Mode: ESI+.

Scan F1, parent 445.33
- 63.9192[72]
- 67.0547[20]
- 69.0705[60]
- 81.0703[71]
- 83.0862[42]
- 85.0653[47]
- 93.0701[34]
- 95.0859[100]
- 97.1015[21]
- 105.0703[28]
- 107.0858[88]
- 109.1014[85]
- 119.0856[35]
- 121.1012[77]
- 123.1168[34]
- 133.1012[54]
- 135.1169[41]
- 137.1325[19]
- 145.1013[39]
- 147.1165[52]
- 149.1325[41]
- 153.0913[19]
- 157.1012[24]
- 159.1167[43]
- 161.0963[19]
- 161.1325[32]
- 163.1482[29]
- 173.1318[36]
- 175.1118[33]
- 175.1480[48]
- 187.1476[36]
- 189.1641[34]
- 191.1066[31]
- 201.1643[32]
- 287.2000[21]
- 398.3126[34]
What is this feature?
Fragments with one fitting formula: 163.1482 C12H19+, 161.1325 C12H17+, 159.1167 C12H15+, 157.1012 C12H13+, 149.1325 C11H17+, 145.1013 C11H13+, 137.1325 C10H17+, 119.0856 C9H11+, 109.1014 C8H13+, 107.0858 C8H11+, 105.0703 C8H9+, 97.1015 C7H13+, 95.0859 C7H11+, 93.0701 C7H9+, 85.0653 C5H9O+, 83.0862 C6H11+, 81.0703 C6H9+, 69.0705 C5H9+, 67.0547 C5H7+. Elutes at 6.4 min.

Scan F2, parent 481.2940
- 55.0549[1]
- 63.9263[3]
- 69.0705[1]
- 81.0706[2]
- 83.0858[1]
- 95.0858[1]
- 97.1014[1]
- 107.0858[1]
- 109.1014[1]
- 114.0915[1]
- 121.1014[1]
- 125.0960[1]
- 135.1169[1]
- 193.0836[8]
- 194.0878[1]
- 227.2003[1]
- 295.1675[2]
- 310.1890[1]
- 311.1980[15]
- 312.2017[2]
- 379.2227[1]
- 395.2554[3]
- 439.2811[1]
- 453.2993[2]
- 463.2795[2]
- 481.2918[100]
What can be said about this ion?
Fragments with one fitting formula: 114.0915 C6H12NO+, 109.1014 C8H13+, 107.0858 C8H11+, 97.1014 C7H13+, 95.0858 C7H11+, 83.0858 C6H11+, 81.0706 C6H9+, 69.0705 C5H9+, 55.0549 C4H7+. Elutes at 6.4 min.

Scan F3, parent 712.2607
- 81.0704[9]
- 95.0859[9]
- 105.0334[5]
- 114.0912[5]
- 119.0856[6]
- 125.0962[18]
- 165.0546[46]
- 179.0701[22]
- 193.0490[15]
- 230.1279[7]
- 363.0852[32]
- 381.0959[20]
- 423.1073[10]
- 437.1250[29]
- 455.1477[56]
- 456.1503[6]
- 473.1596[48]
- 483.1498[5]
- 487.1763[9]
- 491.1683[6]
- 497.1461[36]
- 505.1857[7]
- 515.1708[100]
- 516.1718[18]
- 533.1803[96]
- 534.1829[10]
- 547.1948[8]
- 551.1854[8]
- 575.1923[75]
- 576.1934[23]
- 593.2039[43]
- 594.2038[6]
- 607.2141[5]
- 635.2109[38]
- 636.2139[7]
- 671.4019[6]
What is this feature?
Fragments with one fitting formula: 125.0962 C8H13O+, 119.0856 C9H11+, 95.0859 C7H11+, 81.0704 C6H9+. Elutes at 6.5 min.

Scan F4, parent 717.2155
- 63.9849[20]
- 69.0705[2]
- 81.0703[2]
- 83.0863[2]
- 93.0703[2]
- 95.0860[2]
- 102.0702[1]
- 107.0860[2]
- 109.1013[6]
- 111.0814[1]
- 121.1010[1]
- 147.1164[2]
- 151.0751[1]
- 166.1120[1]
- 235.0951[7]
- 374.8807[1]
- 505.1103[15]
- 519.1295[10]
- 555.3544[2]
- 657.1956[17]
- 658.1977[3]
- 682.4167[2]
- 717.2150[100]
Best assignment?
Fragments with one fitting formula: 111.0814 C7H11O+, 109.1013 C8H13+, 107.0860 C8H11+, 95.0860 C7H11+, 93.0703 C7H9+, 83.0863 C6H11+, 81.0703 C6H9+, 69.0705 C5H9+. Elutes at 6.5 min.

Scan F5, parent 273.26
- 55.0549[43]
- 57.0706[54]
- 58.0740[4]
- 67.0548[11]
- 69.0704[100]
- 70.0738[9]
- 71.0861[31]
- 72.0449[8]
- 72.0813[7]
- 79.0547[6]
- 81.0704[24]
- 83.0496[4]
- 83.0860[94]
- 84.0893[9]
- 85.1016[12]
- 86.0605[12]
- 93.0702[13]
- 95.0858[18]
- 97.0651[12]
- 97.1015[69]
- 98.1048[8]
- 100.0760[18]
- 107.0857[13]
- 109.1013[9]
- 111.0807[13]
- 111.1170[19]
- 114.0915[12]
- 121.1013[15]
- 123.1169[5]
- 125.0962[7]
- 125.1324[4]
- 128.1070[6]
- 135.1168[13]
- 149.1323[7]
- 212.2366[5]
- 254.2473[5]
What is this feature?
Fragments with one fitting formula: 85.1016 C6H13+, 83.0860 C6H11+, 81.0704 C6H9+, 79.0547 C6H7+, 72.0813 C4H10N+, 72.0449 C3H6NO+, 71.0861 C5H11+, 69.0704 C5H9+, 67.0548 C5H7+, 57.0706 C4H9+, 55.0549 C4H7+. Elutes at 6.6 min.

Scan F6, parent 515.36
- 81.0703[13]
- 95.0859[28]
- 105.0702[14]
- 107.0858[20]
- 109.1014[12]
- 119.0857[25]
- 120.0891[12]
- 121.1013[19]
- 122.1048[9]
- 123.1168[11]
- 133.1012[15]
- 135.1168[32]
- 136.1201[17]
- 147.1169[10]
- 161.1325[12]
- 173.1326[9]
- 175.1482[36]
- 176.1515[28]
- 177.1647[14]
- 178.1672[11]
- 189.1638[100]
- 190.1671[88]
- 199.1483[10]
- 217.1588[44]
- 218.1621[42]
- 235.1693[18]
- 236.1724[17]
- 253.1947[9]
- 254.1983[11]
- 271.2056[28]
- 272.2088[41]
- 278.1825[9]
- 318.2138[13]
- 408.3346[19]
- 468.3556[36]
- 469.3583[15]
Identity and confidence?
Fragments with one fitting formula: 173.1326 C13H17+, 161.1325 C12H17+, 119.0857 C9H11+, 109.1014 C8H13+, 107.0858 C8H11+, 105.0702 C8H9+, 95.0859 C7H11+, 81.0703 C6H9+. Elutes at 6.6 min.

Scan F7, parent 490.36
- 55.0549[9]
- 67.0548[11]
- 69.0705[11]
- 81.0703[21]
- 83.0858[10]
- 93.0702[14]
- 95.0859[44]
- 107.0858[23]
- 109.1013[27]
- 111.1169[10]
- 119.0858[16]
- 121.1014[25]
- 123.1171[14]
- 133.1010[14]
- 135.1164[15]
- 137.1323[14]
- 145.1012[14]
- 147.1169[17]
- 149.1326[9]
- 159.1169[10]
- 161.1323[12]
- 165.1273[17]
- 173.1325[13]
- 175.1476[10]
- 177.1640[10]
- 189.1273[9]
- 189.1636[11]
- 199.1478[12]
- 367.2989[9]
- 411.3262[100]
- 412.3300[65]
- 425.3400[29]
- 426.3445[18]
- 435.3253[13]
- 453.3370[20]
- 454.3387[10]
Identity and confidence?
Composition C30H49O5+; not identified further. The selected precursor is its M+1 isotope peak. Elutes at 6.7 min.

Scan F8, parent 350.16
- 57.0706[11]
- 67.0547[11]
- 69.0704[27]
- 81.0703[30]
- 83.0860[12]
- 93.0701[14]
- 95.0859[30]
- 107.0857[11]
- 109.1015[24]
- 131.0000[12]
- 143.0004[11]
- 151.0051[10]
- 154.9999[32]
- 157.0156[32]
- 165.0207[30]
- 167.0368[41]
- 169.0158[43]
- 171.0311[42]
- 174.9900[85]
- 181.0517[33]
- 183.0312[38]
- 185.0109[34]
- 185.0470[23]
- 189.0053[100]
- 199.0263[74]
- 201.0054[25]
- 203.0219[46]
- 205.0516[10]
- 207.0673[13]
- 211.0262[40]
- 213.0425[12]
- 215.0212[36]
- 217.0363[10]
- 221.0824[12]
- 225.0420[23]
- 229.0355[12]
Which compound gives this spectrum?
Reads as nickel adduct ion (NiC15H32O5+). Elutes at 6.7 min.

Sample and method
Source: Euphorbiaceae
Mass spectrometer: Q-Exactive Plus
Preparation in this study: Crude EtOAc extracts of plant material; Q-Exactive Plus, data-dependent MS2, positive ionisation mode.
Sample metadata: extract: ethyl acetate; material: plant crude extract; setting: New Caledonia; method: Q-Exactive Plus, ddMS2, positive mode
Project: New Caledonian Euphorbiaceae part1
Tags: euphorbiaceae, new-caledonia
